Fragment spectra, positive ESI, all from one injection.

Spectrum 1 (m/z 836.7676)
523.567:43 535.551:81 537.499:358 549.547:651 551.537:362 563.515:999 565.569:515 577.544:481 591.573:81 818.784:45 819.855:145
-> Best ion formula, uncertain: C52H102NO6+. It comes off at 28.1 min.

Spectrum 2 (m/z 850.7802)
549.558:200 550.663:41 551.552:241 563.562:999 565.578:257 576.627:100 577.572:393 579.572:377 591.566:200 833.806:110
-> Best ion formula, uncertain: C53H104NO6+. A better scan would help confirm this. It comes off at 28.1 min.
Assigned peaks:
  549.558 C37H73O2+

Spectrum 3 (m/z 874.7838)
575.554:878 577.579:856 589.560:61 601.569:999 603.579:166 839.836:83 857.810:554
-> Best ion formula, uncertain: C55H104NO6+. A better scan would help confirm this. It comes off at 28.1 min.

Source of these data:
Source given for the study: soil microbial community
MS platform: LTQ Orbitrap Velos Pro
Preparation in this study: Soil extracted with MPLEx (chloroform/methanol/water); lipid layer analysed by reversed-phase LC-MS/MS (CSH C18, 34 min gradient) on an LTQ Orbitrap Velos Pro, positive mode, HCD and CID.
Sample metadata: method: LC-MS/MS positive mode, reversed-phase lipidomics; time: 0 min after wet-up; material: arid grassland soil; treatment: dry soil, no rewetting
Dataset: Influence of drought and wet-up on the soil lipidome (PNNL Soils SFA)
